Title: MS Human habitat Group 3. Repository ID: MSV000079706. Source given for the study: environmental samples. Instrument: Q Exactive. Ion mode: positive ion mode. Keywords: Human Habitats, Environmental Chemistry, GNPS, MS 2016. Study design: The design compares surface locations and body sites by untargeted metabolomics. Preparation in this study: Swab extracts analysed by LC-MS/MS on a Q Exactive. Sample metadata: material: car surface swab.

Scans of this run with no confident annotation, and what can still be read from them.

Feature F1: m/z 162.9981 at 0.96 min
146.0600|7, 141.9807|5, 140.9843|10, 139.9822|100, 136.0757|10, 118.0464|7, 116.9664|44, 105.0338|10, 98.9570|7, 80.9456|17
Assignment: Reads as inorganic or metal-containing ion.

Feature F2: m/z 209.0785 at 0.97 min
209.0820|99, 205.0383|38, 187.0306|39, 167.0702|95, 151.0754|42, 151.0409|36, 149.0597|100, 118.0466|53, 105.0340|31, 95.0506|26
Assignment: Not annotated.

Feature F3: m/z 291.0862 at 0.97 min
291.0878|11 <C15H15O6+ precursor>, 273.0984|4, 246.0520|9, 207.0677|10, 165.0569|17, 147.0440|18 <C9H7O2+>, 140.0444|7, 139.0389|100 <C7H7O3+>, 123.0442|54 <C7H7O2+>, 95.0506|7
Assignment: Ion formula C15H15O6+; adduct and structure open. A better scan would help confirm this.

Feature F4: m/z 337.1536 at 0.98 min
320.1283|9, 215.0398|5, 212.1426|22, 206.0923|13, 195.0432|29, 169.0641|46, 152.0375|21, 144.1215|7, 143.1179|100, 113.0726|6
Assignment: Small ions: 143.1179 C7H15N2O+. Formula candidates: C12H25N4O5S+ 0.43; C15H22ClN6O+ 0.12.

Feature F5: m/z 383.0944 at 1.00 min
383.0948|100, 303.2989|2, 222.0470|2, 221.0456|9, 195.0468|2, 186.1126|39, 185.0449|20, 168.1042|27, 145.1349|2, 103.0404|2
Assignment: C15H20NaO10+; most likely C15H20O10 as [M+Na]+. No structure assigned.

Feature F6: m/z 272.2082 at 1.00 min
272.2082|35 <C12H26N5O2+ precursor>, 171.0856|3, 156.0768|18 <C6H10N3O2+>, 143.1178|8 <C7H15N2O+>, 131.1011|6, 130.0976|100 <C5H12N3O+>, 117.1389|21 <C6H17N2+>, 114.0748|3, 113.0713|51 <C5H9N2O+>, 100.1125|15 <C6H14N+>
Assignment: Best ion formula, uncertain: C12H26N5O2+.

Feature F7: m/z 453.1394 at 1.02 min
292.0898|6, 291.0859|29 <C15H15O6+>, 207.0649|7 <C11H11O4+>, 165.0548|25 <C9H9O3+>, 147.0459|11, 140.0442|8, 139.0390|100 <C7H7O3+>, 124.0494|4, 123.0442|49 <C7H7O2+>, 85.0297|4
Assignment: [M+H]+ of C21H24O11; a weak lead is Catechin 7-O-glucopyranoside, OCC1OC(Oc2cc(O)c3c(c2)OC(c2ccc(O)c(O)c2)C(O)C3)C(O)C(O)C1O or something close to it.
Candidates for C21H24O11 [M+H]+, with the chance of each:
  50% Catechin 7-O-glucopyranoside, OCC1OC(Oc2cc(O)c3c(c2)OC(c2ccc(O)c(O)c2)C(O)C3)C(O)C(O)C1O
  17% Catechin-5-O-glucoside, OCC1OC(Oc2cc(O)cc3c2CC(O)C(c2ccc(O)c(O)c2)O3)C(O)C(O)C1O
  7% Catechin 4'-O-glucopyranoside, OCC1OC(Oc2ccc(C3Oc4cc(O)cc(O)c4CC3O)cc2O)C(O)C(O)C1O
  5% Catechin 3'-glucoside, OCC1OC(Oc2cc(C3Oc4cc(O)cc(O)c4CC3O)ccc2O)C(O)C(O)C1O
  21% other

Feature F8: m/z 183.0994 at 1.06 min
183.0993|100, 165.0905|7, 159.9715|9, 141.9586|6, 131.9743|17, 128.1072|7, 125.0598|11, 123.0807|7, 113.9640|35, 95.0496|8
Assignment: Small ions: 125.0598 C7H9O2+.

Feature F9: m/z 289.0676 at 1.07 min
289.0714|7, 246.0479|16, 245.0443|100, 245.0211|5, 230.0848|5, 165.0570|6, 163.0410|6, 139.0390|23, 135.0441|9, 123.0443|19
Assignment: Small ions: 139.0390 C7H7O3+, 123.0443 C7H7O2+.

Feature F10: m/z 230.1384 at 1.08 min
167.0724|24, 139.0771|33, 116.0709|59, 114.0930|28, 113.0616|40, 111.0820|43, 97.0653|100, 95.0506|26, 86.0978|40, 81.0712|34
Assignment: Ion formula C11H20NO4+; adduct and structure open. A better scan would help confirm this.

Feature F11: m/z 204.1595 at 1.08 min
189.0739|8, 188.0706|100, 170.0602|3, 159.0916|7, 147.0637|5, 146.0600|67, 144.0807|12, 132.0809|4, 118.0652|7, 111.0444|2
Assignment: Best ion formula, uncertain: C10H22NO3+. The call may need more than this one scan. Much of the strong signal is not assigned to this ion.

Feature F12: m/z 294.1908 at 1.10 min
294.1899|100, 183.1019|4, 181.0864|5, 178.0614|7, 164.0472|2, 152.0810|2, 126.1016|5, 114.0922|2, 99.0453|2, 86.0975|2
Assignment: Best ion formula, uncertain: C13H28NO6+. This ion alone may not settle the call.

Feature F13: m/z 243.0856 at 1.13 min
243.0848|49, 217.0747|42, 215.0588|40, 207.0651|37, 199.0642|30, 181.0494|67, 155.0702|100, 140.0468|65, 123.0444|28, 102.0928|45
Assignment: Tentatively 2,3-dihydroxy-1-(4-hydroxy-3,5-dimethoxyphenyl)propan-1-one, COc1cc(C(=O)C(O)CO)cc(OC)c1O (C11H14O6, [M+H]+).

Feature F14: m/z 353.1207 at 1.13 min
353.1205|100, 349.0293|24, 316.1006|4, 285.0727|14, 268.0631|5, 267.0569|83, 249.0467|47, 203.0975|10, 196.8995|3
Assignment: Ion formula C15H22NaO8+; adduct and structure open. This ion alone may not settle the call. Much of the strong signal is not assigned to this ion.

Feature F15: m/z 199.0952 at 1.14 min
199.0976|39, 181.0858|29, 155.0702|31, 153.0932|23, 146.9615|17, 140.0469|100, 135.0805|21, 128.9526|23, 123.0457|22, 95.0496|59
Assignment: Precursor loses H2O to 181.0858. Small ions: 95.0496 C6H7O+.

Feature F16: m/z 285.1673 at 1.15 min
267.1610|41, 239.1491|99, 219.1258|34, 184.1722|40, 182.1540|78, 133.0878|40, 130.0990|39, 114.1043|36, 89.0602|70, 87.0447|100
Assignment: Small ions: 89.0602 C4H9O2+, 87.0447 C4H7O2+. Often a marker: 89.0602 (polyethylene glycol unit); isomers are possible.

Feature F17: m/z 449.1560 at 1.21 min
304.0940|5, 303.0865|95 <C16H15O6+>, 165.0563|6, 151.0391|44 <C8H7O3+>, 147.0783|100, 147.0454|7, 139.0397|6 <C7H7O3+>, 130.0500|57 <C5H8NO3+>, 123.0442|29 <C7H7O2+>, 84.0457|19
Assignment: C21H25N2O9+; most likely C21H24N2O9 as [M+H]+. No structure assigned.
Candidates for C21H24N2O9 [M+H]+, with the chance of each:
  15% NC(=O)CCC(NCc1c(O)cc(O)c2c1OC(c1ccc(O)c(O)c1)C(O)C2)C(=O)O (in silico)
  85% other

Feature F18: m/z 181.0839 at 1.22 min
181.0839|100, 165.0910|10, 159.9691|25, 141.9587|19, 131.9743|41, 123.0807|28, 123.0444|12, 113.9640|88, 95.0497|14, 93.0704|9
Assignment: Ion formula C8H14NaO3+; adduct and structure open. This ion alone may not settle the call. Much of the strong signal is not assigned to this ion.

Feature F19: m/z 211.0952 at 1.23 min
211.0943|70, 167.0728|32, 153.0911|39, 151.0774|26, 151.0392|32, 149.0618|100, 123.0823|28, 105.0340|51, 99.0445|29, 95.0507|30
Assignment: Small ions: 99.0445 C5H7O2+.

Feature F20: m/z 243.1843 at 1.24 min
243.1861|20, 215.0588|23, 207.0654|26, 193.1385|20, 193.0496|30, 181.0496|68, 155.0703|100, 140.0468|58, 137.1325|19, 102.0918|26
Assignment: Small ions: 137.1325 C10H17+.

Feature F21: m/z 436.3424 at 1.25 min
384.1348|5, 306.1585|9, 167.0364|23, 151.0403|6, 150.0282|11, 149.0233|100 <C8H5O3+>, 145.0514|6, 120.1192|5, 98.8628|5, 76.8907|5
Assignment: Best ion formula, uncertain: C26H46NO4+. A better scan would help confirm this.
Candidates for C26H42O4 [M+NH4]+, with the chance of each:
  16% Dinonyl phthalate, CCCCCCCCCOC(=O)c1ccccc1C(=O)OCCCCCCCCC
  6% Octyl decyl phthalate, CCCCCCCCCCOC(=O)c1ccccc1C(=O)OCCCCCCCC
  3% bis(2-ethylheptyl) benzene-1,2-dicarboxylate, CCCCCC(CC)COC(=O)c1ccccc1C(=O)OCC(CC)CCCCC
  3% 2-octadecoxycarbonylbenzoic acid, CCCCCCCCCCCCCCCCCCOC(=O)c1ccccc1C(=O)O
  72% other

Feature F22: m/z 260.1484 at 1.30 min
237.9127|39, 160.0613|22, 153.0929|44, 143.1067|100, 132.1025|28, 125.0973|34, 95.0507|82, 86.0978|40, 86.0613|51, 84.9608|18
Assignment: Best ion formula, uncertain: C12H22NO5+. A better scan would help confirm this.

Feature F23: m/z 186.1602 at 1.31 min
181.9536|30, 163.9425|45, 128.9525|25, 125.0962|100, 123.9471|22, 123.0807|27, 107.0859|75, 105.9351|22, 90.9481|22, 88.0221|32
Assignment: No confident match or formula.

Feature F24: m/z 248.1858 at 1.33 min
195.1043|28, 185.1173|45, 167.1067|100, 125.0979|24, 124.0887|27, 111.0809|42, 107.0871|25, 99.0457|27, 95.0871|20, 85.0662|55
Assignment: Best ion formula, uncertain: C12H26NO4+.

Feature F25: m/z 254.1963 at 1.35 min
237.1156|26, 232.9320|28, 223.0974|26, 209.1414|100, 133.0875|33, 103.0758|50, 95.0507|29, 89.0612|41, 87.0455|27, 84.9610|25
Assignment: Best ion formula, uncertain: C11H28NO5+. A better scan would help confirm this. Much of the strong signal is not assigned to this ion.

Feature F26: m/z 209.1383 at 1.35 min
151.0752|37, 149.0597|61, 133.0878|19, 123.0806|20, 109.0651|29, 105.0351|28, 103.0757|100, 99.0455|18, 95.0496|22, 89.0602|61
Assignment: Ion formula C9H21O5+; adduct and structure open. A better scan would help confirm this.

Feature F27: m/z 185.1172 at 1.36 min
181.9509|20, 167.1068|30 <C10H15O2+ (H2O lost)>, 163.9404|28, 153.0549|19, 125.0962|100, 123.0807|18, 109.0651|38 <C7H9O+ (C3H8O2 lost)>, 107.0859|87 <C8H11+ (C2H6O3 lost)>, 85.0654|36 <C5H9O+>, 81.0705|19 <C6H9+>
Assignment: C10H17O3+; most likely C10H16O3 as [M+H]+. No structure assigned.
Candidates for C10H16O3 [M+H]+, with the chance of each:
  14% 3-isopropenyl-6-oxoheptanoic acid, C=C(C)C(CCC(C)=O)CC(=O)O
  86% other

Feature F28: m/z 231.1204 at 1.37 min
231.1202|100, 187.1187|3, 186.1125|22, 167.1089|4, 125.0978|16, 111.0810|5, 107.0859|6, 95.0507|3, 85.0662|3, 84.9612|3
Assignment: Ion formula C9H20NaO5+; adduct and structure open. This ion alone may not settle the call.

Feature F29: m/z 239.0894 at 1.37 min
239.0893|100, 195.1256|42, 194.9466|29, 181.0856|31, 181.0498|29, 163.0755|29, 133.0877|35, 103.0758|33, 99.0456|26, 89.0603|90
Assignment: Ion formula C10H16NaO5+; adduct and structure open. A better scan would help confirm this.

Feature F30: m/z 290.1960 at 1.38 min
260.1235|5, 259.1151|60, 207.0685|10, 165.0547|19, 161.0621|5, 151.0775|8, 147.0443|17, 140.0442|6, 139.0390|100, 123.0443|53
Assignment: Unknown.

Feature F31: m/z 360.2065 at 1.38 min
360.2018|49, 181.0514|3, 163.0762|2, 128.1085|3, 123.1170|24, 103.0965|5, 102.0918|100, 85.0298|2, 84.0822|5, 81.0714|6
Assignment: Small ions: 123.1170 C9H15+, 102.0918 C5H12NO+.

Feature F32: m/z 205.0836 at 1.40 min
205.0835|100 <C10H14NaO3+ precursor>, 188.0735|9, 151.0409|7, 149.0981|16, 148.0466|7, 147.0824|8, 147.0416|78 <C7H8NaO2+ (C3H6O lost)>, 123.0822|7, 109.0665|8, 105.0713|7
Assignment: C10H14NaO3+; most likely C10H14O3 as [M+Na]+. No structure assigned. This ion alone may not settle the call.

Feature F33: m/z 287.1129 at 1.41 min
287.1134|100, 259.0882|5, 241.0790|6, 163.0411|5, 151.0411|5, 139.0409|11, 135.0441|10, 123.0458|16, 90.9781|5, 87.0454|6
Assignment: Best ion formula, uncertain: C13H19O7+. A better scan would help confirm this.

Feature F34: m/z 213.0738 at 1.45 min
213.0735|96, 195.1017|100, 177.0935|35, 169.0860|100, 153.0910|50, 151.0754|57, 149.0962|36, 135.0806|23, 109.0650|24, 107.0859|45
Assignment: Best ion formula, uncertain: C8H14NaO5+. This ion alone may not settle the call. Much of the strong signal is not assigned to this ion.
